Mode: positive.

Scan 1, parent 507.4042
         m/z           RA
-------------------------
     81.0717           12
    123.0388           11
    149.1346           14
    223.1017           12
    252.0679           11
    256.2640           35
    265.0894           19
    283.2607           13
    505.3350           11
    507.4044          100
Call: Unassigned. Elutes at 730 s.

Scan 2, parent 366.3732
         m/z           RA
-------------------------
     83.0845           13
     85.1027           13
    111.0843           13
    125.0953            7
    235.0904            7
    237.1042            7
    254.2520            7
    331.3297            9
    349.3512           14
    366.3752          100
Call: Tentative composition C24H48NO+. Elutes at 726 s.

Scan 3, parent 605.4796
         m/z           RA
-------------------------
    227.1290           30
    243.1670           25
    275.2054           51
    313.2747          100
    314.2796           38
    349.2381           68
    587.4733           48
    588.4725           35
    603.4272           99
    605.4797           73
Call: The ion is C37H65O6+. A better scan would help confirm this. Elutes at 706 s.

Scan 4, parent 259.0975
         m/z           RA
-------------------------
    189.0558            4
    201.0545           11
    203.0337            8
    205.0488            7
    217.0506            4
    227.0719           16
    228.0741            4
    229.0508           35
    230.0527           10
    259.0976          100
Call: Mass differences fit CH4O to 227.0719, C3H6 to 217.0506, C4H8 to 203.0337. Tentative composition C15H15O4+. A better scan would help confirm this. Elutes at 718 s.

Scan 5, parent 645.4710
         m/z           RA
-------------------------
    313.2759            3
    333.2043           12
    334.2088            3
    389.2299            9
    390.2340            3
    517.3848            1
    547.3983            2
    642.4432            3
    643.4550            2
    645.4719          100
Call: Tentative composition C37H66NaO7+. Elutes at 716 s.

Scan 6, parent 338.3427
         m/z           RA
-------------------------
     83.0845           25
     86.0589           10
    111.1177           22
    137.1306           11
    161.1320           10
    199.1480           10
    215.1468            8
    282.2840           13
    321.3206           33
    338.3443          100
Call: By mass alone: 111.1177 C8H15+. Elutes at 707 s.

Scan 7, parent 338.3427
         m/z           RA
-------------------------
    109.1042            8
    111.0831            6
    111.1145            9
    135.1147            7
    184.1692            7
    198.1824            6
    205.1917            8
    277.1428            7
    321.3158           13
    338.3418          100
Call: Mass differences fit NH3 to 321.3158. Peaks explained: 321.3158 C22H41O+, 184.1692 C11H22NO+. Probably FA 22:1 amide, C22H43NO, as [M+H]+. Elutes at 709 s.

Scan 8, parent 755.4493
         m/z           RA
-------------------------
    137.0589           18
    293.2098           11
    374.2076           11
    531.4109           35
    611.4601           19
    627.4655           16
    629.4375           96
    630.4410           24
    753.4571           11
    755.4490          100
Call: Not annotated. Elutes at 723 s.

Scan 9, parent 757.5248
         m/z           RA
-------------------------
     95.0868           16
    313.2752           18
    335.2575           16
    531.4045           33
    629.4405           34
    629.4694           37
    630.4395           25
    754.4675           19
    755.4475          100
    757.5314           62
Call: No annotation. Elutes at 714 s.

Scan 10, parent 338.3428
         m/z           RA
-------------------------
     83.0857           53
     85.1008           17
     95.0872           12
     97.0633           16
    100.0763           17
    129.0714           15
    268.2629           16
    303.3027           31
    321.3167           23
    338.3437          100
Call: Mass differences fit NH3 to 321.3167. Main product ions: 321.3167 C22H41O+, 268.2629 C17H34NO+, 100.0763 C5H10NO+, 85.1008 C6H13+, 83.0857 C6H11+. Tentative composition C22H44NO+. Elutes at 706 s.

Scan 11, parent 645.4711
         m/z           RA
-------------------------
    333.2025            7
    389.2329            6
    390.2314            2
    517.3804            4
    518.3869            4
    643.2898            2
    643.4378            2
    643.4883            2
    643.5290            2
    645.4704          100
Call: Tentative composition C37H66NaO7+. A better scan would help confirm this. Elutes at 707 s.

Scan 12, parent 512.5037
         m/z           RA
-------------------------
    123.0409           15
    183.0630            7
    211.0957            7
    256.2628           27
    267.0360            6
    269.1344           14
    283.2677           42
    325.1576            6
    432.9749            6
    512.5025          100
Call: Tentative composition C32H66NO3+. Elutes at 728 s.

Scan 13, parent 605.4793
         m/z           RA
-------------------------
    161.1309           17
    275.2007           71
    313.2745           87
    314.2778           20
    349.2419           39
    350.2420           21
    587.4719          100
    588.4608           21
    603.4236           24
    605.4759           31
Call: The ion is C37H65O6+. A better scan would help confirm this. Elutes at 705 s.

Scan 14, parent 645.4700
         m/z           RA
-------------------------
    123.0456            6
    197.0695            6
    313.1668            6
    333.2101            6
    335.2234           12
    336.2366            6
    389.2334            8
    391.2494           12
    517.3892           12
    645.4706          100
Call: The ion is C37H66NaO7+. A better scan would help confirm this. Elutes at 710 s.

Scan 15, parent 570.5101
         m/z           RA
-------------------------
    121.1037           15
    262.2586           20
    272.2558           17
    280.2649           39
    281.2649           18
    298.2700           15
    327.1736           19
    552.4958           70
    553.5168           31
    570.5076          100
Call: Fragments: 552.4958 C34H66NO4+, 280.2649 C18H34NO+. Tentative composition C34H68NO5+. Elutes at 724 s.

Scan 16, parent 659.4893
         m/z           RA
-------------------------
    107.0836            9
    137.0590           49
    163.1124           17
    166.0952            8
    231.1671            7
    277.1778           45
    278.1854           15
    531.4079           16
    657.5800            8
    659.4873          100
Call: Tentative composition C40H67O7+. A better scan would help confirm this. Elutes at 724 s.

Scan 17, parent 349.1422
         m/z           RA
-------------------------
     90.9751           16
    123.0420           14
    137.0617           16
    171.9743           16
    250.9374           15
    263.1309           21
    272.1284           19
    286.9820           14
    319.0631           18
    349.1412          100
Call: The ion is C20H22NaO4+. Another ion of the same compound would help confirm this. Elutes at 725 s.

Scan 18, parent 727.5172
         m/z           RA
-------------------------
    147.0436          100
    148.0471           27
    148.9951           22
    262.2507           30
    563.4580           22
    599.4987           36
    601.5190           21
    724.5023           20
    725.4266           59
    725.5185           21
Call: No confident match or formula. Elutes at 712 s.

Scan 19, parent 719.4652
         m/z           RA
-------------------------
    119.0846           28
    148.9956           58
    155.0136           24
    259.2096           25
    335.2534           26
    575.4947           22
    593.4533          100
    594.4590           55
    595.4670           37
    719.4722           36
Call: Ion C41H68O8P+, likely [M+H]+ of C41H67O8P; structure open. Elutes at 729 s.

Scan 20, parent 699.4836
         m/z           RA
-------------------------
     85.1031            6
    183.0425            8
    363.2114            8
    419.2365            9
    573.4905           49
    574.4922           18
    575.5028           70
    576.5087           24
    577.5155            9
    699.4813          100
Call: Tentative composition C40H68NaO8+. A better scan would help confirm this. Elutes at 725 s.

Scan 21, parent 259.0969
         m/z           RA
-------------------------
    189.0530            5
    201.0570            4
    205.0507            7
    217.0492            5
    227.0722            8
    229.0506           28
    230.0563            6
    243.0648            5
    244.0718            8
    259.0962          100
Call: Mass differences fit C3H6 to 217.0492. Fragment formulas: 243.0648 C14H11O4+, 229.0506 C13H9O4+, 217.0492 C12H9O4+. Ion C15H15O4+, likely [M+H]+ of C15H14O4; structure open. Class: Coumarins and derivatives. Elutes at 720 s.
Ranked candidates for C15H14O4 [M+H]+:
  0.24 Xanthoxyletin, COc1c2c(cc3oc(=O)ccc13)OC(C)(C)C=C2
  0.07 5-Methoxyseselin, COc1cc2c(c3oc(=O)ccc13)C=CC(C)(C)O2
  0.69 not listed

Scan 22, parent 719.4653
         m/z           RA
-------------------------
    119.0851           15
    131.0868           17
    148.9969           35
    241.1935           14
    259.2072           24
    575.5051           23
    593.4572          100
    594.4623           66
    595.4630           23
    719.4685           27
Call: Ion C41H68O8P+, likely [M+H]+ of C41H67O8P; structure open. Class: Glycerophospholipids. Elutes at 730 s.
Ranked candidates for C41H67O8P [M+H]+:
  0.21 CCC=CCC=CCC=CCC=CCCCCC(=O)OC(COC(=O)CCCCCCCC=CCC=CCC=CCC)COP(=O)(O)OCC
  0.11 CCC=CCC=CCC=CCC=CCC=CCCCC(=O)OC(COC(=O)CCCCCCCC=CCC=CCCC)COP(=O)(O)OCC
  0.09 CCC=CCC=CCC=CCC=CCCCCCCC(=O)OC(COC(=O)CCCCCC=CCC=CCC=CCC)COP(=O)(O)OCC
  0.06 CCC=CCC=CCC=CCC=CCC=CCC=CCCC(=O)OC(COC(=O)CCCCCCCC=CCCCC)COP(=O)(O)OCC
  0.05 CCC=CCC=CCC=CCC=CCCC(=O)OC(COC(=O)CCCCCCCCCC=CCC=CCC=CCC)COP(=O)(O)OCC
  0.48 not listed

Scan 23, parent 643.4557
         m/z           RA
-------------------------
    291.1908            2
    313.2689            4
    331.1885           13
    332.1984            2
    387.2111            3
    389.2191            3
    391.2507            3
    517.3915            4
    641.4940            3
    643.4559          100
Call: No confident match or formula. Elutes at 726 s.

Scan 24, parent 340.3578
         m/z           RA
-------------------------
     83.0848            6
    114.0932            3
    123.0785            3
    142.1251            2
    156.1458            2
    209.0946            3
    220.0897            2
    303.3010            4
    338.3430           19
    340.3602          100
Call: By mass alone: 83.0848 C6H11+. Candidate ion formulas, none certain: C22H46NO+ (29% of fragment height). Elutes at 724 s.

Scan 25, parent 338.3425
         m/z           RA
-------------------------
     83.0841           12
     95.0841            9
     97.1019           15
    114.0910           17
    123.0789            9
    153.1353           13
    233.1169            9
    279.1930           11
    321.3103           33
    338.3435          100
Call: Fragments: 114.0910 C6H12NO+, 97.1019 C7H13+. Tentative composition C22H44NO+. Elutes at 726 s.

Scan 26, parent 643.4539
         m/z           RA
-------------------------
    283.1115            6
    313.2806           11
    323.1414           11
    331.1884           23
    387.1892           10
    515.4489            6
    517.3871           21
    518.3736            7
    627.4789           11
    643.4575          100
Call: No confident match or formula. Elutes at 722 s.

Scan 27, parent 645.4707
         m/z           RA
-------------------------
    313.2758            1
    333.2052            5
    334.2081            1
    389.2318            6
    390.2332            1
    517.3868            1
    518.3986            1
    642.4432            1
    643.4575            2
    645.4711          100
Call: Tentative composition C37H66NaO7+. A better scan would help confirm this. Elutes at 715 s.

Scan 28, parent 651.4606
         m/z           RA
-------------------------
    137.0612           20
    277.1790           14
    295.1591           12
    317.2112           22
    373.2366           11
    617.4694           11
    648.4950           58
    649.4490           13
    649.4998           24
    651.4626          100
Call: Unassigned. Elutes at 724 s.

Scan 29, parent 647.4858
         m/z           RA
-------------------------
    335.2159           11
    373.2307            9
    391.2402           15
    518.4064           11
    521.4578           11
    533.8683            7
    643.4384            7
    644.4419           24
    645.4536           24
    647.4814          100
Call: Tentative composition C37H68NaO7+. A better scan would help confirm this. Elutes at 723 s.

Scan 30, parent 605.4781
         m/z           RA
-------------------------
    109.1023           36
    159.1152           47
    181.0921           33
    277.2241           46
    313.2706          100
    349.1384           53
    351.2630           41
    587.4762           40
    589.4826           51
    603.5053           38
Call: The ion is C37H65O6+. A better scan would help confirm this. Some main peaks are unassigned, so the spectrum may be mixed. Elutes at 709 s.

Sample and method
Source: Citrus sinensis
Acquired on: maXis 4G
Preparation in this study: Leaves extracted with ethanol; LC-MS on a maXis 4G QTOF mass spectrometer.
Method: maXis 4G LC-MS
Extract: ethanol
Material: leaf
Data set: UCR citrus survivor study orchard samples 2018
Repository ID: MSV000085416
